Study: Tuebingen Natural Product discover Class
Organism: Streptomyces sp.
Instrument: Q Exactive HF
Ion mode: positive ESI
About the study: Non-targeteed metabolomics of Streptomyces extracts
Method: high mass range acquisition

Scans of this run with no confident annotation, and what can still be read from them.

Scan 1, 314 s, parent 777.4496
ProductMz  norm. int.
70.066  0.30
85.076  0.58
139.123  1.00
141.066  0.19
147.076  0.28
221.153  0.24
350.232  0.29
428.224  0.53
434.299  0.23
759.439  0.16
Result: By mass alone: 141.066 C6H9N2O2+, 139.123 C8H15N2+, 85.076 C4H9N2+, 70.066 C4H8N+. Possible markers: 70.066 (proline immonium).

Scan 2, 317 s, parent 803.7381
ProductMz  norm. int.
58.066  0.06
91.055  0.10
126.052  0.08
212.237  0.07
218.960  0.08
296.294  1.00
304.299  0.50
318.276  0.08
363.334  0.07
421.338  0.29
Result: By mass alone: 91.055 C7H7+.

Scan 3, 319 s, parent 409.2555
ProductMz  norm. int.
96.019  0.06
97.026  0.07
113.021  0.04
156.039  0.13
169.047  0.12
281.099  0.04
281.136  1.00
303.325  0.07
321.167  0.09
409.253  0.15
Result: Formula candidates: C21H38NaO6+ (61% of fragment height).

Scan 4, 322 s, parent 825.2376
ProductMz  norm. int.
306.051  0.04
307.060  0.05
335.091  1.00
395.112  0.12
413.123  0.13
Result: Ion formula C44H41O16+; adduct and structure open.

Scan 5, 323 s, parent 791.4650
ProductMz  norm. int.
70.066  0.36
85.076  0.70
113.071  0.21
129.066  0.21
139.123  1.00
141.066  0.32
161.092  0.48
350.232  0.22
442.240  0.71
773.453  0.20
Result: Ion formula probably C38H63N8O10+.
Annotated peaks: 442.240 C17H36N3O10+; 350.232 C20H32NO4+; 161.092 C6H13N2O3+; 141.066 C6H9N2O2+; 139.123 C8H15N2+; 129.066 C5H9N2O2+; 113.071 C5H9N2O+; 85.076 C4H9N2+; 70.066 C4H8N+

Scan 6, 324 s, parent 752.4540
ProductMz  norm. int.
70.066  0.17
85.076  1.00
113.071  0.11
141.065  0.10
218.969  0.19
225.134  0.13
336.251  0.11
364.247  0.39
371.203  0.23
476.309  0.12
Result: By mass alone: 113.071 C5H9N2O+, 85.076 C4H9N2+.

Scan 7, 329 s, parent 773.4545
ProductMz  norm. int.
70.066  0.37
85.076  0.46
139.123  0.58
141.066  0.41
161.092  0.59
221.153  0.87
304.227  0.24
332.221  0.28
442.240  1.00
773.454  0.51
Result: By mass alone: 161.092 C6H13N2O3+, 141.066 C6H9N2O2+, 139.123 C8H15N2+, 85.076 C4H9N2+, 70.066 C4H8N+. Possible markers: 70.066 (proline immonium).

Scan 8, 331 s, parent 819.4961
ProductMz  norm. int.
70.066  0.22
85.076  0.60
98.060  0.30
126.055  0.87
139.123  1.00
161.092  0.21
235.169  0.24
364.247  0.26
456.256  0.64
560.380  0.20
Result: By mass alone: 161.092 C6H13N2O3+, 139.123 C8H15N2+, 126.055 C6H8NO2+, 98.060 C5H8NO+, 85.076 C4H9N2+, 70.066 C4H8N+. Possible markers: 70.066 (proline immonium).

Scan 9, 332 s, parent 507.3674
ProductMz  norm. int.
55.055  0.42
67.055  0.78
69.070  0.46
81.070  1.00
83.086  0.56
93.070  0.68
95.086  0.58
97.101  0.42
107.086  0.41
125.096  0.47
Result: C30H51O6+; most likely C30H50O6 as [M+H]+. No structure assigned.
Annotated peaks: 125.096 C8H13O+; 107.086 C8H11+; 97.101 C7H13+; 95.086 C7H11+; 93.070 C7H9+; 83.086 C6H11+; 81.070 C6H9+; 69.070 C5H9+; 67.055 C5H7+; 55.055 C4H7+

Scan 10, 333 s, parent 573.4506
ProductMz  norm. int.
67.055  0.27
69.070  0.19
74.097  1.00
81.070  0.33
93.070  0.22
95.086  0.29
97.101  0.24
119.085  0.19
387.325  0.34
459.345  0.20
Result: By mass alone: 119.085 C9H11+, 97.101 C7H13+, 95.086 C7H11+, 93.070 C7H9+, 81.070 C6H9+, 69.070 C5H9+.

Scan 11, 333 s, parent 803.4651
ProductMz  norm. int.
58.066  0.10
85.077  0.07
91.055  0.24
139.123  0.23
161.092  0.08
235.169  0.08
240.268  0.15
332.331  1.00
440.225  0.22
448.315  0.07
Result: By mass alone: 161.092 C6H13N2O3+, 139.123 C8H15N2+, 91.055 C7H7+, 85.077 C4H9N2+. Possible markers: 91.055 (benzyl or tropylium).

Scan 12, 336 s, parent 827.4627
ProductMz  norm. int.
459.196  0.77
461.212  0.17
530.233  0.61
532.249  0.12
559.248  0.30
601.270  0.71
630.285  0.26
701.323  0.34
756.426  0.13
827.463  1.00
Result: Ion formula probably C39H64N8NaO10+. This ion alone may not settle the call.
Annotated peaks: 827.463 C39H64N8NaO10+ (precursor); 756.426 C36H59N7NaO9+ (loss of C3H5NO); 701.323 C30H46N8NaO10+; 630.285 C27H41N7NaO9+; 601.270 C25H38N8NaO8+; 532.249 C22H35N7NaO7+; 530.233 C22H33N7NaO7+

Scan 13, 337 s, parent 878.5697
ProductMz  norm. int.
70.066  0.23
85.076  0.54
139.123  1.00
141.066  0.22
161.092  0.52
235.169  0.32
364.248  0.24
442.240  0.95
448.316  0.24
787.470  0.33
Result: By mass alone: 161.092 C6H13N2O3+, 141.066 C6H9N2O2+, 139.123 C8H15N2+, 85.076 C4H9N2+, 70.066 C4H8N+. Possible markers: 70.066 (proline immonium).

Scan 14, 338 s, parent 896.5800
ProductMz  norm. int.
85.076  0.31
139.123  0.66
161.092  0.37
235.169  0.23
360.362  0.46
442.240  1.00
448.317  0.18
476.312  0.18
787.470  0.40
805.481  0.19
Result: By mass alone: 161.092 C6H13N2O3+, 139.123 C8H15N2+, 85.076 C4H9N2+.

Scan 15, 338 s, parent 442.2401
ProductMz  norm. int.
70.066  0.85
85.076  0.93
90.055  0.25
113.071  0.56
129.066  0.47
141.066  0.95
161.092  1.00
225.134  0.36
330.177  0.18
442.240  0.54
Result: By mass alone: 161.092 C6H13N2O3+, 141.066 C6H9N2O2+, 129.066 C5H9N2O2+, 113.071 C5H9N2O+, 90.055 C3H8NO2+, 85.076 C4H9N2+, 70.066 C4H8N+. Possible markers: 70.066 (proline immonium).

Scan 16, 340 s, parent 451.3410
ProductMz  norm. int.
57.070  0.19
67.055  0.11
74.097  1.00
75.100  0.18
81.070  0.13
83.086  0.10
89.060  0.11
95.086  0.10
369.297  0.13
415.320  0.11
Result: Ion formula probably C27H47O5+. Much of the strong signal is not assigned to this ion.

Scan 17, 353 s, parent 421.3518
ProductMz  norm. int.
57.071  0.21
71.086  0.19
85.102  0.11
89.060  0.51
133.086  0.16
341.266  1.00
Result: C23H49O6+; most likely C23H48O6 as [M+H]+. No structure assigned.
Candidates for C23H48O6 [M+H]+, with the chance of each: 2-[2-[2-[2-(2-tridecoxyethoxy)ethoxy]ethoxy]ethoxy]ethanol, CCCCCCCCCCCCCOCCOCCOCCOCCOCCO (30%); CC(C)CCCCCCCCCCOCCOCCOCCOCCOCCO (5%); none of these (65%)
Annotated peaks: 85.102 C6H13+; 71.086 C5H11+; 57.071 C4H9+

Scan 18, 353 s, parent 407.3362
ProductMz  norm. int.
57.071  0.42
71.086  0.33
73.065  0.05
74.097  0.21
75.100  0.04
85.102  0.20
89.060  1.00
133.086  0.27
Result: [M+H]+ of C22H46O6; probably Laureth-5, CCCCCCCCCCCCOCCOCCOCCOCCOCCO or a near isomer.
Candidates for C22H46O6 [M+H]+, with the chance of each: Laureth-5, CCCCCCCCCCCCOCCOCCOCCOCCOCCO (80%); none of these (20%)
Annotated peaks: 85.102 C6H13+; 73.065 C4H9O+; 71.086 C5H11+; 57.071 C4H9+

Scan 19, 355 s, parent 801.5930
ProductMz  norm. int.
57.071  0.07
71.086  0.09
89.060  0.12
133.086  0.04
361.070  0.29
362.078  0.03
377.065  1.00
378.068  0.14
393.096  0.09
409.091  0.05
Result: Ion formula probably C41H85O14+. A better scan would help confirm this.

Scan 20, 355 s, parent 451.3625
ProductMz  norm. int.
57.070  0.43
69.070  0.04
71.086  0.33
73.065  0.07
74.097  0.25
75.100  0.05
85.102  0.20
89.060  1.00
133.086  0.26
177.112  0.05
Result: [M+H]+ of C24H50O7; a weak lead is Hexaethylene glycol monododecyl ether, CCCCCCCCCCCCOCCOCCOCCOCCOCCOCCO or something close to it.
Candidates for C24H50O7 [M+H]+, with the chance of each: Hexaethylene glycol monododecyl ether, CCCCCCCCCCCCOCCOCCOCCOCCOCCOCCO (55%); none of these (45%)
Annotated peaks: 85.102 C6H13+; 73.065 C4H9O+; 71.086 C5H11+; 57.070 C4H9+

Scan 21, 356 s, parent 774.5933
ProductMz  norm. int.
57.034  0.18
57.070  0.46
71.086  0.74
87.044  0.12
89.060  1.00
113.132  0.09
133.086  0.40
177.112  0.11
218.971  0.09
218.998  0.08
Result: [M+NH4]+ of C39H80O13; a weak lead is CCCCCCCCCCCCCCCOCCOCCOCCOCCOCCOCCOCCOCCOCCOCCOCCOCCO or something close to it. Class: Organooxygen compounds.
Candidates for C39H80O13 [M+NH4]+, with the chance of each: CCCCCCCCCCCCCCCOCCOCCOCCOCCOCCOCCOCCOCCOCCOCCOCCOCCO (54%); none of these (46%)
Annotated peaks: 218.998 C3H7O11+; 177.112 C8H17O4+; 133.086 C6H13O3+; 113.132 C8H17+; 89.060 C4H9O2+; 87.044 C4H7O2+; 71.086 C5H11+; 57.070 C4H9+; 57.034 C3H5O+

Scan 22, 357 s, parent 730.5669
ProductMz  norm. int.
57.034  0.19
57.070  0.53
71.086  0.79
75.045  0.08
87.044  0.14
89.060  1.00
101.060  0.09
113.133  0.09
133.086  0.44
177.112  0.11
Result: [M+NH4]+ of C37H76O12; a weak lead is CCCCCCCCCCCCCCCOCCOCCOCCOCCOCCOCCOCCOCCOCCOCCOCCO or something close to it.
Candidates for C37H76O12 [M+NH4]+, with the chance of each: CCCCCCCCCCCCCCCOCCOCCOCCOCCOCCOCCOCCOCCOCCOCCOCCO (50%); none of these (50%)
Annotated peaks: 177.112 C8H17O4+; 133.086 C6H13O3+; 113.133 C8H17+; 101.060 C5H9O2+; 89.060 C4H9O2+; 87.044 C4H7O2+; 75.045 C3H7O2+; 71.086 C5H11+; 57.070 C4H9+; 57.034 C3H5O+

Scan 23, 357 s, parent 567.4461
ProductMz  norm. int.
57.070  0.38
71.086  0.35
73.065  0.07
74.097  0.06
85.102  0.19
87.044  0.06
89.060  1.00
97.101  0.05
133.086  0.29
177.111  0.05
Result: [M+H]+ of C30H62O9; a weak lead is CCCCCCCCCCCCCCOCCOCCOCCOCCOCCOCCOCCOCCO or something close to it. Class: Organooxygen compounds.
Candidates for C30H62O9 [M+H]+, with the chance of each: CCCCCCCCCCCCCCOCCOCCOCCOCCOCCOCCOCCOCCO (52%); none of these (48%)
Annotated peaks: 133.086 C6H13O3+; 97.101 C7H13+; 89.060 C4H9O2+; 87.044 C4H7O2+; 85.102 C6H13+; 73.065 C4H9O+; 71.086 C5H11+; 57.070 C4H9+

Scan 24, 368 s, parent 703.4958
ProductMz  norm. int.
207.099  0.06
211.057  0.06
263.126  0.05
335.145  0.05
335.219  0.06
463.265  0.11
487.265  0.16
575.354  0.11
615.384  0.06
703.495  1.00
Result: Unassigned.

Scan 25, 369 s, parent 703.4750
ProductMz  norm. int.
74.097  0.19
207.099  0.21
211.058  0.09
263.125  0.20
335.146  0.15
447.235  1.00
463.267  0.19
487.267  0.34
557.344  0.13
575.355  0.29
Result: By mass alone: 74.097 C4H12N+.

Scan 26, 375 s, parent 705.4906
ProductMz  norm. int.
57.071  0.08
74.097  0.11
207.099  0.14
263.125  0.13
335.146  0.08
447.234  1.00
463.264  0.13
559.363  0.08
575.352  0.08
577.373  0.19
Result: By mass alone: 74.097 C4H12N+.

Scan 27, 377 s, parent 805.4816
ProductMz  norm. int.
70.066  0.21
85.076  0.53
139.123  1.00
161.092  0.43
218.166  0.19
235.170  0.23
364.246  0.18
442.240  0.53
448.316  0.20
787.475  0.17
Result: C39H65N8O10+; most likely C39H64N8O10 as [M+H]+. No structure assigned.
Annotated peaks: 364.246 C17H30N7O2+; 235.170 C15H23O2+; 218.166 C13H20N3+; 161.092 C6H13N2O3+; 139.123 C8H15N2+; 85.076 C4H9N2+; 70.066 C4H8N+

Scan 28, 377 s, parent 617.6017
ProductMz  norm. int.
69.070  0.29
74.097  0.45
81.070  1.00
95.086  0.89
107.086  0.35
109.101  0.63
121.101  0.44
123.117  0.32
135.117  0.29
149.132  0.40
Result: By mass alone: 149.132 C11H17+, 135.117 C10H15+, 123.117 C9H15+, 121.101 C9H13+, 109.101 C8H13+, 107.086 C8H11+, 95.086 C7H11+, 81.070 C6H9+.

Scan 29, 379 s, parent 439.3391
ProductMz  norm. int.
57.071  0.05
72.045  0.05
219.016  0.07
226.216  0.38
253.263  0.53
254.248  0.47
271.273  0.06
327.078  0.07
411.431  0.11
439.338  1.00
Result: Ion formula probably C24H48NaO5+. This ion alone may not settle the call.

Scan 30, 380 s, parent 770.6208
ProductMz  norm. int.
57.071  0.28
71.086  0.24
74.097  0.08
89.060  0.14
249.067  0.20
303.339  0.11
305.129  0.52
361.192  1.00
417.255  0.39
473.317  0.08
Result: By mass alone: 89.060 C4H9O2+, 74.097 C4H12N+, 71.086 C5H11+.

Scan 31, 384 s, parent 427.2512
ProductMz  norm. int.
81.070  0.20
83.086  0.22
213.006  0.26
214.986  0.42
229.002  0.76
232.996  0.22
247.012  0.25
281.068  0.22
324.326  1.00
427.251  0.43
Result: By mass alone: 83.086 C6H11+, 81.070 C6H9+.

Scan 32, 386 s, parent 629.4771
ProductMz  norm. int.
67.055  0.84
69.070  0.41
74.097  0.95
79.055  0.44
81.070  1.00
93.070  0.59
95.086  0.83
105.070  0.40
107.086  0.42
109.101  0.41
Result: By mass alone: 109.101 C8H13+, 107.086 C8H11+, 105.070 C8H9+, 95.086 C7H11+, 93.070 C7H9+, 81.070 C6H9+, 79.055 C6H7+, 74.097 C4H12N+, 69.070 C5H9+.

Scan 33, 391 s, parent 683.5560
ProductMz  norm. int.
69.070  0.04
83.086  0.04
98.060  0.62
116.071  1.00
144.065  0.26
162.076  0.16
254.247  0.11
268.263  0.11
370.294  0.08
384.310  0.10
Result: Ion formula probably C39H75N2O7+.
Candidates for C39H74N2O7 [M+H]+, with the chance of each: CC(C)CCCCCCCCCCCC(O)CC(=O)NC(CCCC(=O)O)C(=O)OC(CCCCCCCCCCC(C)C)CC(N)=O (12%); CC(C)CCCCCCCCCCCC(CC(N)=O)OC(=O)C(CCCC(=O)O)NC(=O)CC(O)CCCCCCCCCCC(C)C (7%); none of these (81%)
Annotated peaks: 384.310 C22H42NO4+; 254.247 C16H32NO+; 162.076 C6H12NO4+; 144.065 C6H10NO3+; 116.071 C5H10NO2+; 98.060 C5H8NO+; 83.086 C6H11+; 69.070 C5H9+

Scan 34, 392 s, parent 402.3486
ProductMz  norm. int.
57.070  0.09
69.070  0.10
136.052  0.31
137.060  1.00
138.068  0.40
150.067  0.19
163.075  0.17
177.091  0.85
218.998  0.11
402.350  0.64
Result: By mass alone: 69.070 C5H9+, 57.070 C4H9+.
